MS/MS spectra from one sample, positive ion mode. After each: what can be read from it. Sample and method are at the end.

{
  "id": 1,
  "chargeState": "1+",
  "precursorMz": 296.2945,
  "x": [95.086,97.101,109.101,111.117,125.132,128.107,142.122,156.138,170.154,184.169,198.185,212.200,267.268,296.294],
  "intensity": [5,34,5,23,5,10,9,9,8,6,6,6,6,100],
  "ion": ["C7H11+","C7H13+","C8H13+","C8H15+","C9H17+","C7H14NO+","C8H16NO+","C9H18NO+","C10H20NO+","C11H22NO+","C12H24NO+","C13H26NO+","C18H35O+","precursor"]
}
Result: Ion C19H38NO+, likely [M+H]+ of C19H37NO; structure open. RT = 22.1 min

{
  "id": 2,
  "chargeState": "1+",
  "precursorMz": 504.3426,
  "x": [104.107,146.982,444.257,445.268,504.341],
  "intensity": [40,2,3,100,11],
  "ion": ["C5H14NO+","","","C21H43NaO6P+","precursor"]
}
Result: Ion C24H52NNaO6P+, likely [M+Na]+ of C24H52NO6P; structure open. Class: Glycerophospholipids. RT = 22.2 min

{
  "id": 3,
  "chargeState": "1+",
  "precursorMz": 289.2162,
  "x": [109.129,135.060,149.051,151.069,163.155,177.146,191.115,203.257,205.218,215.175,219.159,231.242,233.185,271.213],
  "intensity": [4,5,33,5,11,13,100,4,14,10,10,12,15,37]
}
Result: Composition C19H29O2+; not identified further. This scan alone may not settle the call. Much of the strong signal is not assigned to this ion. RT = 22.3 min

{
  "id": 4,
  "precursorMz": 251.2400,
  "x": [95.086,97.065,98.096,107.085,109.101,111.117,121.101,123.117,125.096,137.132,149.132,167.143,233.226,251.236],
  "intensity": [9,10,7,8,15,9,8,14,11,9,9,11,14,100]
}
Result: Not annotated. RT = 22.3 min

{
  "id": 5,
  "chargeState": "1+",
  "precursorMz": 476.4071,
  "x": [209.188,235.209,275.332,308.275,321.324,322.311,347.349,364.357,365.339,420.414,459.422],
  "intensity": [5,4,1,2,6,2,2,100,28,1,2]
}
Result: Formula candidates: C30H54NO3+ (56% of fragment height). RT = 22.3 min

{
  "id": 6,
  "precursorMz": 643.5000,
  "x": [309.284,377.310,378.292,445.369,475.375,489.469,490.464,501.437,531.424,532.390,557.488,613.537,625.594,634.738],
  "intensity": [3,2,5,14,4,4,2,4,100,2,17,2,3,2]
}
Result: Reads as inorganic or metal-containing ion. This scan alone may not settle the call. RT = 22.4 min

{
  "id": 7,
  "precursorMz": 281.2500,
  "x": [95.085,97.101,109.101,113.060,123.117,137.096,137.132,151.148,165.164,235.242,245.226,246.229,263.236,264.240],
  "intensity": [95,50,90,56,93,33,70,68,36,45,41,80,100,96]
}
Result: Unknown. RT = 22.4 min

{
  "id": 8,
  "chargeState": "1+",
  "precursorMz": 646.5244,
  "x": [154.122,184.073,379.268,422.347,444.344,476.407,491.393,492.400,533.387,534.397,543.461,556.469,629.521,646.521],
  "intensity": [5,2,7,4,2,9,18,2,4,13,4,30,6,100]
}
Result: Formula candidates: C36H72NO8+ (89% of fragment height). Assuming C36H72NO8+: main product ions: 543.461 C32H63O6+, 534.397 C28H56NO8+, 491.393 C27H55O7+, 422.347 C22H48NO6+, 379.268 C19H39O7+, 154.122 C9H16NO+. RT = 22.5 min

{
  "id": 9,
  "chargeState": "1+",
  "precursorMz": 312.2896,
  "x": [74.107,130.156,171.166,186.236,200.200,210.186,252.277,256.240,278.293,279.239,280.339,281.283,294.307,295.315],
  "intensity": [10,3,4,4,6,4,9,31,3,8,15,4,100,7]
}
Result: Composition C19H38NO2+; not identified further. RT = 22.5 min

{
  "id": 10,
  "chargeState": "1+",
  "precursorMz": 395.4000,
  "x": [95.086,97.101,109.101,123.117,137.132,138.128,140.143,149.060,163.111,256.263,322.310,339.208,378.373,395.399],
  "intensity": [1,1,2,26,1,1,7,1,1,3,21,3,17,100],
  "ion": ["","","C8H13+","C9H15+","","","C9H18N+","","C11H15O+","C16H34NO+","C21H40NO+","","C25H48NO+","precursor"]
}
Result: Tentatively N-(2,2,6,6-tetramethylpiperidin-4-yl)hexadecanamide, CCCCCCCCCCCCCCCC(=O)NC1CC(C)(C)NC(C)(C)C1 or a related isomer (C25H50N2O, [M+H]+). Class: Fatty Acyls. RT = 22.5 min.
Ranked candidates for C25H50N2O [M+H]+: N-(2,2,6,6-tetramethylpiperidin-4-yl)hexadecanamide, CCCCCCCCCCCCCCCC(=O)NC1CC(C)(C)NC(C)(C)C1 (0.65); other (0.35)

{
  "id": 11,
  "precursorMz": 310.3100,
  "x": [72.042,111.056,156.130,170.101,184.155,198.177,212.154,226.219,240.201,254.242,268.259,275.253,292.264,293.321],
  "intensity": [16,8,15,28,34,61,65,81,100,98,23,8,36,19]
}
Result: Best ion formula, uncertain: C20H40NO+. This scan alone may not settle the call. Much of the strong signal is not assigned to this ion. RT = 22.5 min

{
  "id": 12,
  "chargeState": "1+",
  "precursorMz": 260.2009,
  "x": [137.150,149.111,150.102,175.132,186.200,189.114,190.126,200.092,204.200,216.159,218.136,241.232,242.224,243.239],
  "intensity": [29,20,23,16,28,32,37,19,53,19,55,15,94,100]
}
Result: Best ion formula, uncertain: C17H26NO+. Much of the strong signal is not assigned to this ion. RT = 22.6 min

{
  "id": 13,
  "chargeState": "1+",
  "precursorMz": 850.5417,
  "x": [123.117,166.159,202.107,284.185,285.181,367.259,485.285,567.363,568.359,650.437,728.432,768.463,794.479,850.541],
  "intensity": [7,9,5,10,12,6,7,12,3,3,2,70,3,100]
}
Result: Low-mass fragments fit 166.159 C11H20N+, 123.117 C9H15+. RT = 22.7 min

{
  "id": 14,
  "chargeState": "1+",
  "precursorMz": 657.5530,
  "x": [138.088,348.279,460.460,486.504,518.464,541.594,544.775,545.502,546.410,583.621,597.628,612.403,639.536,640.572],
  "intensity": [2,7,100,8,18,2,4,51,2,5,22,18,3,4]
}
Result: Reads as inorganic or metal-containing ion. This scan alone may not settle the call. RT = 22.7 min

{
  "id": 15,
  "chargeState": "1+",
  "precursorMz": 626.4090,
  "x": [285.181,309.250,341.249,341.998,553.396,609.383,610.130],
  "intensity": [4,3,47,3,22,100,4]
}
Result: Precursor loses NH3 to 609.383. RT = 22.9 min

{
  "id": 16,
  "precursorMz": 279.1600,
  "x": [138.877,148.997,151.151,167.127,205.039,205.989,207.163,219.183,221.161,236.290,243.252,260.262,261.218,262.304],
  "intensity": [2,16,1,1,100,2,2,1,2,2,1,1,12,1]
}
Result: Composition C16H23O4+; not identified further. This scan alone may not settle the call. Much of the strong signal is not assigned to this ion. RT = 23.0 min

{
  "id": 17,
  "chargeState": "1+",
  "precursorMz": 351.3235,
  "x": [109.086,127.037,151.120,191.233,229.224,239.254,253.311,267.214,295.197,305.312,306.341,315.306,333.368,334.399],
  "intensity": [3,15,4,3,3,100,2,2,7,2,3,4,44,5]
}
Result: Best ion formula, uncertain: C19H39N6+. This scan alone may not settle the call. Much of the strong signal is not assigned to this ion. RT = 23.0 min

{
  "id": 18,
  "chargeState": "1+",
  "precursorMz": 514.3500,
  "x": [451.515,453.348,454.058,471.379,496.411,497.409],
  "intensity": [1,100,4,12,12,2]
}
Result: Best ion formula, uncertain: C24H53NO8P+. This scan alone may not settle the call. Much of the strong signal is not assigned to this ion. RT = 23.1 min

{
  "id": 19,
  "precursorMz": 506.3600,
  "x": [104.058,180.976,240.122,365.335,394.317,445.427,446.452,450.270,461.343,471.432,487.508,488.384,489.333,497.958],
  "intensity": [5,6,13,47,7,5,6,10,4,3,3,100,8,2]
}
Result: Best ion formula, uncertain: C26H53NO6P+. RT = 23.1 min

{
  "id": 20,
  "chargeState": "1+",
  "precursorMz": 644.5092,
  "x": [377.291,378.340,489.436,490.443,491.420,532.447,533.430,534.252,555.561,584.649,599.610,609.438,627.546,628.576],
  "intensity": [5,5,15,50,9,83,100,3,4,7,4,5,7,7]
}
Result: Reads as inorganic or metal-containing ion. This scan alone may not settle the call. RT = 23.1 min

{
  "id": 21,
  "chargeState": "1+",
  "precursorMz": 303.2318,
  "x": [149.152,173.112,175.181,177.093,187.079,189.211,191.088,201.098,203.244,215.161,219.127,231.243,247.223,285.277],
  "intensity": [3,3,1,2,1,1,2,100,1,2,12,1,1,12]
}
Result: Composition C20H31O2+; not identified further. This scan alone may not settle the call. Much of the strong signal is not assigned to this ion. RT = 23.3 min

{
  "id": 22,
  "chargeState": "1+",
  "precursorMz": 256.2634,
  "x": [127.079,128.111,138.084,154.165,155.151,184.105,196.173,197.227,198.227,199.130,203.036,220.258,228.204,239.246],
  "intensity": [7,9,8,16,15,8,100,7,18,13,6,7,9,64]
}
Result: Best ion formula, uncertain: C16H34NO+. This scan alone may not settle the call. Much of the strong signal is not assigned to this ion. RT = 23.3 min

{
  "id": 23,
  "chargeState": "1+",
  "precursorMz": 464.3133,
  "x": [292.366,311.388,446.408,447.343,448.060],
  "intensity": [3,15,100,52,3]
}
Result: Composition C23H47NO6P+; not identified further. This scan alone may not settle the call. Much of the strong signal is not assigned to this ion. RT = 23.3 min

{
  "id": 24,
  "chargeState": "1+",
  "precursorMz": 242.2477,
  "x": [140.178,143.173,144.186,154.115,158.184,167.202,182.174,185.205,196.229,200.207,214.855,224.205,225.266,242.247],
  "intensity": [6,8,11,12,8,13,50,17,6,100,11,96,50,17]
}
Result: Best ion formula, uncertain: C15H32NO+. This scan alone may not settle the call. Much of the strong signal is not assigned to this ion. RT = 23.4 min

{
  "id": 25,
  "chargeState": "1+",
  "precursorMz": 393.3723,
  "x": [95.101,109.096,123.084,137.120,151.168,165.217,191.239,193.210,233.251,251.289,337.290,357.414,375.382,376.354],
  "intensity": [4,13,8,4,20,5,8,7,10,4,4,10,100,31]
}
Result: Best ion formula, uncertain: C26H49O2+. This scan alone may not settle the call. Much of the strong signal is not assigned to this ion. RT = 23.4 min

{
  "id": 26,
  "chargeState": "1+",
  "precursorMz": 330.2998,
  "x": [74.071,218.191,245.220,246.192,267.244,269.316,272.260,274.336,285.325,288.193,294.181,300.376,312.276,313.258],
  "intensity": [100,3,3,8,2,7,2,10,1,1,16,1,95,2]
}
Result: Composition C19H40NO3+; not identified further. This scan alone may not settle the call. Much of the strong signal is not assigned to this ion. RT = 23.4 min

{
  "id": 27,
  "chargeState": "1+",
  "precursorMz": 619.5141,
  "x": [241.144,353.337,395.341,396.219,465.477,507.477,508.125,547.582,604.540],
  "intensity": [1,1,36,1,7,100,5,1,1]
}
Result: Reads as inorganic or metal-containing ion. This scan alone may not settle the call. RT = 23.5 min

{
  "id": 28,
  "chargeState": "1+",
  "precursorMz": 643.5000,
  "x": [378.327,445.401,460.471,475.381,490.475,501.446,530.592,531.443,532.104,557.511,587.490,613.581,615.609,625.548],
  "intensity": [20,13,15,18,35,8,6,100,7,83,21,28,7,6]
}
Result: Reads as inorganic or metal-containing ion. This scan alone may not settle the call. RT = 23.5 min

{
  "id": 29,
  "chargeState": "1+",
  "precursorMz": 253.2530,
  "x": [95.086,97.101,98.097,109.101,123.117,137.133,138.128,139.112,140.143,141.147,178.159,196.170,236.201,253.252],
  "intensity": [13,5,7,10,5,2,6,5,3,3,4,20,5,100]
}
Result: Best ion formula, uncertain: C17H33O+. RT = 23.5 min

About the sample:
Organism: Homo sapiens
Instrument: LTQ Orbitrap Velos
Treatment: mock infection
Material: primary human airway epithelial cells
Method: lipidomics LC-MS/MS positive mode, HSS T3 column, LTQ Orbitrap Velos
Time: 36 h
Title: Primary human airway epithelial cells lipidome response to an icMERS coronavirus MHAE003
